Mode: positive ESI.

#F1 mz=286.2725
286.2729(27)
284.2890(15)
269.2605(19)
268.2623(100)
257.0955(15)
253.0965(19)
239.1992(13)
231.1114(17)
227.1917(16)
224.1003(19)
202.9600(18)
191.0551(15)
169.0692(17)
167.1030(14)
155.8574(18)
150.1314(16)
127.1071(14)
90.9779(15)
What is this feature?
Best ion formula, uncertain: C17H36NO2+. Some main peaks are unassigned, so the spectrum may be mixed. RT 5.4 min.

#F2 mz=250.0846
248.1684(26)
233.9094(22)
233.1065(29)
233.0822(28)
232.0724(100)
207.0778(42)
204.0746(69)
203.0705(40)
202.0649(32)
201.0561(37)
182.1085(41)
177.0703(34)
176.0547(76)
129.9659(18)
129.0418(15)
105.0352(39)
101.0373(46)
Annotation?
Ion formula C16H12NO2+; adduct and structure open. A better scan would help confirm this. RT 7.7 min.

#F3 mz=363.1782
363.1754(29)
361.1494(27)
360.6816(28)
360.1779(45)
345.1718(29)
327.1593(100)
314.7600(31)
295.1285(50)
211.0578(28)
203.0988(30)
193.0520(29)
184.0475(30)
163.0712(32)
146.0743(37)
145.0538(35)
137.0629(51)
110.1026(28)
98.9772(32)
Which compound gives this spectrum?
Best ion formula, uncertain: C20H27O6+. A better scan would help confirm this. Some main peaks are unassigned, so the spectrum may be mixed. RT 3.5 min.

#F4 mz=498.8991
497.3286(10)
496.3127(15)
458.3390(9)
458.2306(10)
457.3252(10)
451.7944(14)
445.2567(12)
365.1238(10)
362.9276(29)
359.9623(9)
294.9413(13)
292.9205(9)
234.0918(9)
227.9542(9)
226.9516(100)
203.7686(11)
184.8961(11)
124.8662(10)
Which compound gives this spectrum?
Likely inorganic or metal-containing ion. RT 9.5 min.

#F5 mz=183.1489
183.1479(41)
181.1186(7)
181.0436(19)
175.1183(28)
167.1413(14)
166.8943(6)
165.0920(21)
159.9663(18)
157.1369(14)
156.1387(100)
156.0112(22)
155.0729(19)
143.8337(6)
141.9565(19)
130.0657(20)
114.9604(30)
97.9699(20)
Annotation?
Ion formula C10H19N2O+; adduct and structure open. A better scan would help confirm this. Some main peaks are unassigned, so the spectrum may be mixed. RT 3.8 min.

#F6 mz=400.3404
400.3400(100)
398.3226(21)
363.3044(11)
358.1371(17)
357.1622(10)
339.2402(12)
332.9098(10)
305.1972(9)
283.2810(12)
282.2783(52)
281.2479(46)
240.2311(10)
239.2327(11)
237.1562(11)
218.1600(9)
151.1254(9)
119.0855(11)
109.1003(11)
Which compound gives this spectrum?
Best ion formula, uncertain: C23H46NO4+. RT 6.1 min.

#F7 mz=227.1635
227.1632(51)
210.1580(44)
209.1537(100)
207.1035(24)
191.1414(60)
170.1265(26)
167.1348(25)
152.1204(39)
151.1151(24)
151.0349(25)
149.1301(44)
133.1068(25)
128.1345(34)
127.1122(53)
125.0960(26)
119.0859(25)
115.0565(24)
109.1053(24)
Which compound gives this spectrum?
Best ion formula, uncertain: C13H23O3+. Some main peaks are unassigned, so the spectrum may be mixed. RT 3.5 min.

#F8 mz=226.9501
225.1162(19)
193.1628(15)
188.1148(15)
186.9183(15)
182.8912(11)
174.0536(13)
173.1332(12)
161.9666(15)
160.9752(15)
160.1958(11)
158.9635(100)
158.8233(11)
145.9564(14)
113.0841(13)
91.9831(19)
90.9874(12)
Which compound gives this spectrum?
Likely inorganic or metal-containing ion. RT 9.9 min.

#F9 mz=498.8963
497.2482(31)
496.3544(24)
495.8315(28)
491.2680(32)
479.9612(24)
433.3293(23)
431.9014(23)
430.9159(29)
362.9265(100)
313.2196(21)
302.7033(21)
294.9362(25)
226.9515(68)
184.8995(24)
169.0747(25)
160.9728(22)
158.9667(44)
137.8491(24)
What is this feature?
Likely inorganic or metal-containing ion. RT 9.1 min.

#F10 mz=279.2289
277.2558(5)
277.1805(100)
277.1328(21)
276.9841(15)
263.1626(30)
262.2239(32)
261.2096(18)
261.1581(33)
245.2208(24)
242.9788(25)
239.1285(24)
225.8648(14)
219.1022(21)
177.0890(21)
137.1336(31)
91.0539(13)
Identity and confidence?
Best ion formula, uncertain: C16H32NaO2+. This ion alone may not settle the call. Some main peaks are unassigned, so the spectrum may be mixed. RT 5.3 min.

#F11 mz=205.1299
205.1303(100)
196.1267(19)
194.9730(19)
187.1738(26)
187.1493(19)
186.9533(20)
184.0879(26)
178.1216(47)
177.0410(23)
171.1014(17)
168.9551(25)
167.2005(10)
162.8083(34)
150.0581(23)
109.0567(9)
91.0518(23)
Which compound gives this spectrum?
Best ion formula, uncertain: C10H18N2NaO+. This ion alone may not settle the call. Some main peaks are unassigned, so the spectrum may be mixed. RT 3.7 min.

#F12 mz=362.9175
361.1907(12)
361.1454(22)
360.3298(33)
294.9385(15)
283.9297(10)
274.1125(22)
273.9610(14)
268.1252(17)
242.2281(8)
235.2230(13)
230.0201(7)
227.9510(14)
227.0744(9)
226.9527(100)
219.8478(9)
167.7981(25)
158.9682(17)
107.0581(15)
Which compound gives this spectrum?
Likely inorganic or metal-containing ion. A better scan would help confirm this. RT 9.1 min.

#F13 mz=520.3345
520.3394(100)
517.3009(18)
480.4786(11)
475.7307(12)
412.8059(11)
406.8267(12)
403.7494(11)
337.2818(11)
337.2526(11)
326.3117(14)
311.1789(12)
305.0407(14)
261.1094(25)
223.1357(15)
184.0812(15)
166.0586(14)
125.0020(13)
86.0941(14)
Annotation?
Best ion formula, uncertain: C26H51NO7P+. A better scan would help confirm this. RT 6.1 min.

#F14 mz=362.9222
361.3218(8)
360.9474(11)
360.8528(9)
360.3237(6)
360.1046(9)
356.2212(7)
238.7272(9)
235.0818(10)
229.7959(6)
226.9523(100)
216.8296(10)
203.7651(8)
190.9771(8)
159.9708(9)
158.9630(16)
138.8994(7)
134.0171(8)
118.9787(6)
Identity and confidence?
Likely inorganic or metal-containing ion. A better scan would help confirm this. RT 9.8 min.

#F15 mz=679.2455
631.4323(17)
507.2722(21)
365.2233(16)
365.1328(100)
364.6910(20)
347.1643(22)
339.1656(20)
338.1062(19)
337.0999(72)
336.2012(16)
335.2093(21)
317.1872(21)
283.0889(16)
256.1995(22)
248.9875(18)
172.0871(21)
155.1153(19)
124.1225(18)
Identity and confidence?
Best ion formula, uncertain: C35H35N8O5S+. RT 6.3 min.
Candidates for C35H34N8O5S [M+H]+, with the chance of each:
  [C-]#[N+]C(=Cc1cc2c(s1)-c1ccc(N(C)CCOC(=O)NCc3ccc(COc4nc(N)nc5nc[nH]c45)cc3)cc1C2(C)C)C(=O)OC (0.20)
  COC(=O)C(C#N)=Cc1cc2c(s1)-c1ccc(N(C)CCOC(=O)NCc3ccc(COc4nc(N)nc5nc[nH]c45)cc3)cc1C2(C)C (0.07)
  other (0.73)
Peaks:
  172.0871 C10H10N3+
  507.2722 C32H35N4O2+

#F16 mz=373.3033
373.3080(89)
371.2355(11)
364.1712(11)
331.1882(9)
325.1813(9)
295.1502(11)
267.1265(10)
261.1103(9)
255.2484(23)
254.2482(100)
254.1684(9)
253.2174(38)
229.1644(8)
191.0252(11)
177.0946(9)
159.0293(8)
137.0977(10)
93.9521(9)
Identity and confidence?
Best ion formula, uncertain: C20H41N2O4+. The call may need more than this one scan. RT 5.5 min.
Candidates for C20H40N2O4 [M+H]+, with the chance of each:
  CCCCCCCCCCCCCC(=O)NCCN(CCO)CC(=O)O (0.43)
  other (0.57)
Peaks:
  253.2174 C16H29O2+
  254.2482 C16H32NO+
  373.3080 precursor

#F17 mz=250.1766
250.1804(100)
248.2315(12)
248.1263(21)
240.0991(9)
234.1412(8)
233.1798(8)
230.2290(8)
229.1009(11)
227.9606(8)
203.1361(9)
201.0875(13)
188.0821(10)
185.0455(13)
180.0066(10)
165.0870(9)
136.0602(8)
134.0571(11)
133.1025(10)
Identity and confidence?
Best ion formula, uncertain: C13H25NNaO2+. This ion alone may not settle the call. RT 4.9 min.

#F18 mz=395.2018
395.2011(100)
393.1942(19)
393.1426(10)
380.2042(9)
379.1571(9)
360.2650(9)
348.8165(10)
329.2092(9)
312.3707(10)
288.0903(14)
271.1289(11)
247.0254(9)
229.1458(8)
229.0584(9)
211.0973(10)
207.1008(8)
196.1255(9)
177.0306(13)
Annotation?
Best ion formula, uncertain: C19H32NaO7+. This ion alone may not settle the call. RT 3.6 min.

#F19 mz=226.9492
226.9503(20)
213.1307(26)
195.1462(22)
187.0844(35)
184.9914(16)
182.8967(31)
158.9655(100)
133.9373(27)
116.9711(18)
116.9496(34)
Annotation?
Likely inorganic or metal-containing ion. RT 9.1 min.

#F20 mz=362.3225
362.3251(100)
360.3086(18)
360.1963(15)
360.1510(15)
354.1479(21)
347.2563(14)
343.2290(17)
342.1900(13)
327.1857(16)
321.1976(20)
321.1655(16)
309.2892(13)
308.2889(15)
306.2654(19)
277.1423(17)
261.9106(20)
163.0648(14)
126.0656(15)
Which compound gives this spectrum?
Best ion formula, uncertain: C20H44NO4+. This ion alone may not settle the call. Some main peaks are unassigned, so the spectrum may be mixed. RT 5.7 min.

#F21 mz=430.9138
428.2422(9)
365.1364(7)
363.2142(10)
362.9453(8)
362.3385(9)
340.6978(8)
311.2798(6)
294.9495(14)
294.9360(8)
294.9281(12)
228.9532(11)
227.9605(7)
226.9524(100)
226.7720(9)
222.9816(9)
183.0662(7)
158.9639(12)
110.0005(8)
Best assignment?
Likely inorganic or metal-containing ion. RT 9.9 min.

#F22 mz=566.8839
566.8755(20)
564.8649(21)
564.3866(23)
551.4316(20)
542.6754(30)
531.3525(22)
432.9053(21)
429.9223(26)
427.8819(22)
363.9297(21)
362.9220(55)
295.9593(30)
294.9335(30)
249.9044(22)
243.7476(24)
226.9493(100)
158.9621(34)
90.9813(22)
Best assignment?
Likely inorganic or metal-containing ion. RT 9.2 min.

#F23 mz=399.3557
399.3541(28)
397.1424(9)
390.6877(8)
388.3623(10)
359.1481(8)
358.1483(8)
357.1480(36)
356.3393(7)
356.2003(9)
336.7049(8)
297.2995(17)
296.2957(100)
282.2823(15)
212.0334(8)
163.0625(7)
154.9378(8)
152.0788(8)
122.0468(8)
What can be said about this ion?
Best ion formula, uncertain: C23H47N2O3+. RT 6.2 min.
Candidates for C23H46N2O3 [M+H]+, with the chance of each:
  pendecamaine, CCCCCCCCCCCCCCCC(=O)NCCC[N+](C)(C)CC(=O)[O-] (0.47)
  other (0.53)
Peaks:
  296.2957 C19H38NO+
  399.3541 precursor

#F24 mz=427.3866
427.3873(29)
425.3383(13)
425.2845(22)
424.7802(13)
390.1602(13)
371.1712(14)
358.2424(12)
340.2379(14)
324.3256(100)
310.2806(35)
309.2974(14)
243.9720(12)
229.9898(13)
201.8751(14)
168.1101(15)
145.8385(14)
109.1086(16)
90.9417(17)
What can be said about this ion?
Best ion formula, uncertain: C25H51N2O3+. The call may need more than this one scan. Some main peaks are unassigned, so the spectrum may be mixed. RT 6.8 min.

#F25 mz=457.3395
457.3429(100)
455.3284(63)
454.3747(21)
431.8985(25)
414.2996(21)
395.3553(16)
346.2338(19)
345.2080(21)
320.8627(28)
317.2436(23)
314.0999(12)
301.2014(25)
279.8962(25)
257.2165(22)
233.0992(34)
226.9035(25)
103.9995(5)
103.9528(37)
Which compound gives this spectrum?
Best ion formula, uncertain: C24H51NaO4P+. A better scan would help confirm this. Some main peaks are unassigned, so the spectrum may be mixed. RT 9.5 min.

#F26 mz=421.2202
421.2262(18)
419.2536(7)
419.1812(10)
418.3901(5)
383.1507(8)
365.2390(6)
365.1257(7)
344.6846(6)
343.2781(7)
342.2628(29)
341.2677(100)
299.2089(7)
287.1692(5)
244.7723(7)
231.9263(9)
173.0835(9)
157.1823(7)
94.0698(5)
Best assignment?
Ion C18H38NaO7S+, likely [M+Na]+ of C18H38O7S; structure open. A better scan would help confirm this. RT 6.6 min.
Candidates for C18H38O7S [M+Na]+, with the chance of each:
  2-[2-(2-dodecoxyethoxy)ethoxy]ethyl hydrogen sulfate, CCCCCCCCCCCCOCCOCCOCCOS(=O)(=O)O (0.40)
  other (0.60)
Peaks:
  287.1692 C15H27O3S+
  341.2677 C18H38NaO4+ (SO3 lost)
  421.2262 precursor

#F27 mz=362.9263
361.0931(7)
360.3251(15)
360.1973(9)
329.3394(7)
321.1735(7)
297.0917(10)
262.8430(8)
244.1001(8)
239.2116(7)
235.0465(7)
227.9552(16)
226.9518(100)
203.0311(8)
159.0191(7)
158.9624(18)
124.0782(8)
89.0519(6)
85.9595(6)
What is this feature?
Likely inorganic or metal-containing ion. A better scan would help confirm this. RT 9.9 min.

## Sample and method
Source: Homo sapiens
Acquired on: maXis
Study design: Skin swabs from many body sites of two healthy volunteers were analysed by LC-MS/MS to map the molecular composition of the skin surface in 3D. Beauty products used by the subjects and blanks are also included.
Clinical group: healthy
Method: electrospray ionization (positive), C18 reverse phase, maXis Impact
Material: skin swab
Extract: ethanol-water (1:1)
Study: 3D molecular analysis of skin surface -man -Woman. MS/MS Data
Accession: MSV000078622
